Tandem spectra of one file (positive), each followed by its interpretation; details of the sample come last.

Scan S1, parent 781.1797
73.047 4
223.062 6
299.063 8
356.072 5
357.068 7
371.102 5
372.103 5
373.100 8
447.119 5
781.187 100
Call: Reads as siloxane background ion. This scan alone may not settle the call. Confidence 0.93. RT = 19.5 min

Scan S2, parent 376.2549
125.071 4 C6H9N2O+
126.055 3 C6H8NO2+
191.117 2 C11H15N2O+ loss of C10H19NO2
208.144 7 C11H18N3O+ loss of C10H16O2
209.128 21 C11H17N2O2+ loss of C10H17NO
210.112 2 C11H16NO3+ loss of C10H18N2
210.131 3
218.128 11 C12H16N3O+ loss of C9H18O2
219.113 3 C12H15N2O2+ loss of C9H19NO
274.191 2 C16H24N3O+ loss of C5H10O2
275.175 12 C16H23N2O2+ (piece *c1cc(NC(=O)C(C)(C)C)cc(NC(=O)C(C)(C)C)c1)
276.178 2
292.202 22 C16H26N3O2+ (piece *Nc1cc(NC(=O)C(C)(C)C)cc(NC(=O)C(C)(C)C)c1)
293.186 9 C16H25N2O3+ loss of C5H9N
294.190 2
302.186 18 C17H24N3O2+ loss of C4H10O
303.189 3
376.259 100 C21H34N3O3+ (precursor)
Call: [M+H]+ of C21H33N3O3, probably CC(C)(C)C(=O)Nc1cc(NC(=O)C(C)(C)C)cc(NC(=O)C(C)(C)C)c1. Class: Benzene and substituted derivatives. Confidence 0.71. RT = 9.5 min.
Candidates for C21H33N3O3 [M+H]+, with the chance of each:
- CC(C)(C)C(=O)Nc1cc(NC(=O)C(C)(C)C)cc(NC(=O)C(C)(C)C)c1, p=0.71
- none of these, p=0.29

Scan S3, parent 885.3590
91.054 16 C7H7+
119.085 100 C9H11+
120.089 7
377.054 7
495.134 6
649.210 6
689.241 7
767.287 6
807.318 5 C47H53O8P2+ loss of C6H6
885.365 58 C53H59O8P2+ (precursor)
Call: Tentative composition C53H59O8P2+. This scan alone may not settle the call. Confidence 0.66. RT = 17.9 min.
Candidates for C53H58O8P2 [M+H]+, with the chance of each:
- CC(C)(c1ccccc1)c1ccc(OP2(=O)OCC3(CO2)COP(=O)(Oc2ccc(C(C)(C)c4ccccc4)cc2C(C)(C)c2ccccc2)OC3)c(C(C)(C)c2ccccc2)c1, p=0.36
- none of these, p=0.64

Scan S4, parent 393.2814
209.127 10 C11H17N2O2+ loss of C10H20N2O
218.127 5 C12H16N3O+ loss of C9H21NO2
275.174 14 C16H23N2O2+ loss of C5H14N2O
292.201 15 C16H26N3O2+ loss of C5H11NO
293.186 12 C16H25N2O3+ loss of C5H12N2
302.186 34
376.259 100 C21H34N3O3+ loss of NH3
377.262 25
Call: [M+NH4]+ of C21H33N3O3; best candidate, uncertain: CC(C)(C)C(=O)Nc1cc(NC(=O)C(C)(C)C)cc(NC(=O)C(C)(C)C)c1. Class: Benzene and substituted derivatives. Confidence 0.67. RT = 9.5 min.
Candidates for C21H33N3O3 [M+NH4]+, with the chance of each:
- CC(C)(C)C(=O)Nc1cc(NC(=O)C(C)(C)C)cc(NC(=O)C(C)(C)C)c1, p=0.67
- N-[3,5-bis(2-methylbutanoylamino)phenyl]-2-methylbutanamide, CCC(C)C(=O)Nc1cc(NC(=O)C(C)CC)cc(NC(=O)C(C)CC)c1, p=0.05
- none of these, p=0.28

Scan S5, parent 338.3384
69.070 8 C5H9+
81.069 9 C6H9+
83.086 19 C6H11+
93.070 6 C7H9+
95.086 11 C7H11+
97.065 7 C6H9O+
97.101 17 C7H13+
100.075 7 C5H10NO+
107.085 7 C8H11+
109.101 7 C8H13+
111.080 7 C7H11O+
111.116 7 C8H15+
114.091 8 C6H12NO+
121.101 6 C9H13+
135.116 6 C10H15+
303.303 7 C22H39+ loss of H2O + NH3
321.315 21 C22H41O+ loss of NH3
338.341 100 C22H44NO+ (precursor)
Call: C22H44NO+; most likely C22H43NO as [M+H]+. No structure assigned. Class: Fatty Acyls. Confidence 0.95. RT = 17.8 min

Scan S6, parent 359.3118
67.055 10 C5H7+
71.086 28 C5H11+
81.070 34 C6H9+
83.086 20 C6H11+
85.101 47 C6H13+
95.085 77 C7H11+
97.101 28 C7H13+
99.117 7 C7H15+
109.101 40 C8H13+
111.117 15 C8H15+
123.117 17 C9H15+
137.133 13 C10H17+
249.257 12 C18H33+ loss of C3H10O4
267.268 86 C18H35O+ loss of C3H8O3
268.271 18
285.279 14 C18H37O2+ loss of C3H6O2
341.305 100 C21H41O3+ loss of H2O
342.308 22
Call: Probably MG 18:0, C21H42O4, as [M+H]+. Confidence 0.78. RT = 16.2 min

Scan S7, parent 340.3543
74.060 4 C3H8NO+
88.076 14 C4H10NO+
102.092 11 C5H12NO+
116.106 4 C6H14NO+
130.122 2 C7H16NO+
340.357 100 C22H46NO+ (precursor)
Call: Tentatively Docosanamide, CCCCCCCCCCCCCCCCCCCCCC(N)=O or a related isomer (C22H45NO, [M+H]+). Class: Fatty Acyls. Confidence 0.69. RT = 19.1 min.
Candidates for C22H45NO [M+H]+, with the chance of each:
- Docosanamide, CCCCCCCCCCCCCCCCCCCCCC(N)=O, p=0.69
- amylamine-C17:0, CCCCCCCCCCCCCCCCC(=O)NCCCCC, p=0.03
- none of these, p=0.28

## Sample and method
Mass spectrometer: impact
Sample metadata: run type: blank
Data set: Burkholderia trimethoprim LB
